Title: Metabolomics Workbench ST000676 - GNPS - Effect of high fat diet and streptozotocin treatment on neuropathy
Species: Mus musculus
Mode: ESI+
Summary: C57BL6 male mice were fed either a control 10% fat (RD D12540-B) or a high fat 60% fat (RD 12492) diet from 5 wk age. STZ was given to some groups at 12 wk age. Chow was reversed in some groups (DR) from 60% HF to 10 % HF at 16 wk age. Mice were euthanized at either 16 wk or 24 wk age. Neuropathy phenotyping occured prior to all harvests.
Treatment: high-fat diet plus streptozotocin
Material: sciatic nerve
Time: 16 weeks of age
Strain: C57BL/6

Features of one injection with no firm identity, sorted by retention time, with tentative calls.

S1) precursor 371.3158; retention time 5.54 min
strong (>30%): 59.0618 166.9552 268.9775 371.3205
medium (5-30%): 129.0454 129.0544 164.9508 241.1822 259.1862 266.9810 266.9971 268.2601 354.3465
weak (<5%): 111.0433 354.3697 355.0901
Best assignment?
Tentative composition C22H43O4+. A better scan would help confirm this.

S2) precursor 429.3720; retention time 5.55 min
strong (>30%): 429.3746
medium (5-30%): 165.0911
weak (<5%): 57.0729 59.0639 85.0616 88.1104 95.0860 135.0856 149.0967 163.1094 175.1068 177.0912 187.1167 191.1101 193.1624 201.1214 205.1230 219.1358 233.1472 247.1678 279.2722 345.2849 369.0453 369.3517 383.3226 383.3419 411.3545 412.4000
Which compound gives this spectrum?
The ion is C29H49O2+.

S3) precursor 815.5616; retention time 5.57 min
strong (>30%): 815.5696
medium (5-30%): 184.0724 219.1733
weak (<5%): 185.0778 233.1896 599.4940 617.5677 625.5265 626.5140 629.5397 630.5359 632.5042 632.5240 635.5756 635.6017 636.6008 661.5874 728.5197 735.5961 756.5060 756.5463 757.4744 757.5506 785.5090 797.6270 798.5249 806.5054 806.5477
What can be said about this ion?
Tentative composition C44H81NO10P+. The selected precursor is its M+1 isotope peak. Estimated probability 0.50.

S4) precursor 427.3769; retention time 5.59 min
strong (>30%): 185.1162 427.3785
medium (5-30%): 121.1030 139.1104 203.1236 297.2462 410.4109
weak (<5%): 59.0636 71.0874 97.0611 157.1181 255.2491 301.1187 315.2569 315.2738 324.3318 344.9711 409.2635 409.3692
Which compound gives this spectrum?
Ion C26H51O4+, likely [M+H]+ of C26H50O4; structure open. Likely class: Fatty Acyls. A better scan would help confirm this. Estimated probability 0.93.
Ranked candidates for C26H50O4 [M+H]+: Dioctyl sebacate, CCCCCCCCOC(=O)CCCCCCCCC(=O)OCCCCCCCC: 30%; bis (2ethylhexyl) sebacate, CCCCC(CC)COC(=O)CCCCCCCCC(=O)OCC(CC)CCCC: 13%; bis(6-methylheptyl) decanedioate, CC(C)CCCCCOC(=O)CCCCCCCCC(=O)OCCCCCC(C)C: 4%; none of these: 53%
Peaks: m/z 427.3785 C26H51O4+ precursor; m/z 185.1162 C10H17O3+

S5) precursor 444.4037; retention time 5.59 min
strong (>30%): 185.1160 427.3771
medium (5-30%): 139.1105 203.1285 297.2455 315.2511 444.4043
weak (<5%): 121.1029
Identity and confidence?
Tentative composition C26H54NO4+. Another ion of the same compound would help confirm this. Estimated probability 0.89.
Peaks: m/z 444.4043 C26H54NO4+ precursor; m/z 427.3771 C26H51O4+ (NH3 lost); m/z 315.2511 C18H35O4+; m/z 203.1285 C10H19O4+

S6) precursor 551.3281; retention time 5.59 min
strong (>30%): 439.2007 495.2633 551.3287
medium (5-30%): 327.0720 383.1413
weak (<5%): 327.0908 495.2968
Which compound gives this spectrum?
Ion C34H48O4P+, likely [M+H]+ of C34H47O4P; structure open. Likely class: Organic phosphoric acids and derivatives. Estimated probability 0.90.
Ranked candidates for C34H47O4P [M+H]+: bis(2,4-ditert-butylphenyl) phenyl phosphate, CC(C)(C)c1ccc(OP(=O)(Oc2ccccc2)Oc2ccc(C(C)(C)C)cc2C(C)(C)C)c(C(C)(C)C)c1: 54%; none of these: 46%
Peaks: m/z 551.3287 C34H48O4P+ precursor; m/z 495.2633 C30H40O4P+ (C4H8 lost); m/z 439.2007 C26H32O4P+; m/z 383.1413 C22H24O4P+

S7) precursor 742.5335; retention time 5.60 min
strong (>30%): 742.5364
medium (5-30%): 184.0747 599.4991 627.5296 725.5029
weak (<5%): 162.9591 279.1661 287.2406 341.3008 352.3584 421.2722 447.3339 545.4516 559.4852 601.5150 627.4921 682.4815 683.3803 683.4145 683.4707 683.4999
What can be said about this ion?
Tentative composition C41H77NO8P+. A better scan would help confirm this.

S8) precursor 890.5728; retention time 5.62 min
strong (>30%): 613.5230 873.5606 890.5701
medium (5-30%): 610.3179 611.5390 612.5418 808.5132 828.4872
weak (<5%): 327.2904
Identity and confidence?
Tentative composition C46H85NO13P+. A better scan would help confirm this. Estimated probability 0.82.
Peaks: m/z 890.5701 C46H85NO13P+ precursor; m/z 808.5132 C44H75NO10P+ (C2H10O3 lost); m/z 611.5390 C41H71O3+

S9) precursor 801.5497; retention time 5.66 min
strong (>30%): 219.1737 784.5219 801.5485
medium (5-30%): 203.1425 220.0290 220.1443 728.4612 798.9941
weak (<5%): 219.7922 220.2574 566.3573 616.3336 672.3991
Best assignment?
[M+NH4]+ of C48H69N3O6; best candidate, uncertain: Irganox 3114, CC(C)(C)c1cc(Cn2c(=O)n(Cc3cc(C(C)(C)C)c(O)c(C(C)(C)C)c3)c(=O)n(Cc3cc(C(C)(C)C)c(O)c(C(C)(C)C)c3)c2=O)cc(C(C)(C)C)c1O. Likely class: Benzene and substituted derivatives. Estimated probability 0.66.
Ranked candidates for C48H69N3O6 [M+NH4]+: Irganox 3114, CC(C)(C)c1cc(Cn2c(=O)n(Cc3cc(C(C)(C)C)c(O)c(C(C)(C)C)c3)c(=O)n(Cc3cc(C(C)(C)C)c(O)c(C(C)(C)C)c3)c2=O)cc(C(C)(C)C)c1O: 66%; none of these: 34%
Peaks: m/z 801.5485 C48H73N4O6+ precursor; m/z 784.5219 C48H70N3O6+ (NH3 lost); m/z 728.4612 C44H62N3O6+ (C4H11N lost); m/z 672.3991 C40H54N3O6+; m/z 220.1443 C12H18N3O+; m/z 219.1737 C15H23O+; m/z 203.1425 C14H19O+

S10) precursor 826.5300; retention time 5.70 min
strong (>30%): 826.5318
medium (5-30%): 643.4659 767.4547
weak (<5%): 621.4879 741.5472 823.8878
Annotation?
Tentative composition C46H78NNaO8P+.

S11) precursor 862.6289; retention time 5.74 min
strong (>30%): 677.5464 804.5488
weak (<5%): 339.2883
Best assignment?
Ion C50H89NO8P+, likely [M+H]+ of C50H88NO8P; structure open. Estimated probability 0.82.
Peaks: m/z 804.5488 C46H79NO8P+ (C4H10 lost)

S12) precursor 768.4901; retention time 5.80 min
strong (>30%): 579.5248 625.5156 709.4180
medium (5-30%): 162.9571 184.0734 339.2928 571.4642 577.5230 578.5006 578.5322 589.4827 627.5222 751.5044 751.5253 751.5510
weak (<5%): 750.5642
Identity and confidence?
Tentative composition C40H76KNO8P+. Another ion of the same compound would help confirm this. Estimated probability 0.53.
Peaks: m/z 709.4180 C37H67KO8P+ (C3H9N lost); m/z 589.4827 C37H65O5+

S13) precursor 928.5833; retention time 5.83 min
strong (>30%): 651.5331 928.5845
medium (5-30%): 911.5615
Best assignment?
A weak lead: PI 40:6, C49H83O13P, [M+NH4]+. Estimated probability 0.58.
Peaks: m/z 928.5845 C49H87NO13P+ precursor; m/z 911.5615 C49H84O13P+ (NH3 lost)

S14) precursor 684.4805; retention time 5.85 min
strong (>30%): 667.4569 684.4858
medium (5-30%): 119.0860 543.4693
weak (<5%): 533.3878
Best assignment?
Losses from the precursor: NH3 to 667.4569. Fragments with one fitting formula: 119.0860 C9H11+.

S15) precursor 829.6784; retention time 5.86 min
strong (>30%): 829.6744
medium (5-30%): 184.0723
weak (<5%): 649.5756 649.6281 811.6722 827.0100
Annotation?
Probably SM 42:2;O3, C47H93N2O7P, as [M+H]+. Estimated probability 0.78.
Peaks: m/z 829.6744 C47H94N2O7P+ precursor; m/z 811.6722 C47H92N2O6P+ (H2O lost); m/z 184.0723 C5H15NO4P+

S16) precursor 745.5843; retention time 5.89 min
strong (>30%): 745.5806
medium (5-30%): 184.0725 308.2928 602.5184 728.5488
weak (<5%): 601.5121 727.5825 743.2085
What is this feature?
A weak lead: SM 36:2;O3, C41H82N2O7P, [M]+. Estimated probability 0.62.
Peaks: m/z 745.5806 C41H82N2O7P+ precursor; m/z 308.2928 C20H38NO+; m/z 184.0725 C5H15NO4P+

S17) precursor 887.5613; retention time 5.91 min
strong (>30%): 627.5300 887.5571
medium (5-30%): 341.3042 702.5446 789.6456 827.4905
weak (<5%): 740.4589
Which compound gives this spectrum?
A weak lead: PI 38:4, C47H83O13P, [M+H]+. Estimated probability 0.63.
Peaks: m/z 887.5571 C47H84O13P+ precursor; m/z 341.3042 C21H41O3+

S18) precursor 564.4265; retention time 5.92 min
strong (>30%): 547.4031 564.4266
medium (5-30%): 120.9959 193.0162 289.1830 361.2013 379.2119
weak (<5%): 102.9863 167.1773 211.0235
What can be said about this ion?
[M+NH4]+ of C30H58O6S; a weak lead is Propanoic acid, 3,3'-sulfonylbis-, didodecyl ester, CCCCCCCCCCCCOC(=O)CCS(=O)(=O)CCC(=O)OCCCCCCCCCCCC or something close to it. Estimated probability 0.61.
Ranked candidates for C30H58O6S [M+NH4]+: Propanoic acid, 3,3'-sulfonylbis-, didodecyl ester, CCCCCCCCCCCCOC(=O)CCS(=O)(=O)CCC(=O)OCCCCCCCCCCCC: 61%; none of these: 39%
Peaks: m/z 564.4266 C30H62NO6S+ precursor; m/z 547.4031 C30H59O6S+ (NH3 lost); m/z 289.1830 C15H29O3S+; m/z 193.0162 C6H9O5S+; m/z 120.9959 C3H5O3S+

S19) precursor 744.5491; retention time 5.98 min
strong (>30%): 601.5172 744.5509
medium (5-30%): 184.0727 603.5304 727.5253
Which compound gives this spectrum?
Tentative composition C41H79NO8P+. Likely class: Glycerophospholipids. Estimated probability 0.77.
Peaks: m/z 744.5509 C41H79NO8P+ precursor; m/z 727.5253 C41H76O8P+ (NH3 lost); m/z 601.5172 C39H69O4+; m/z 184.0727 C5H15NO4P+
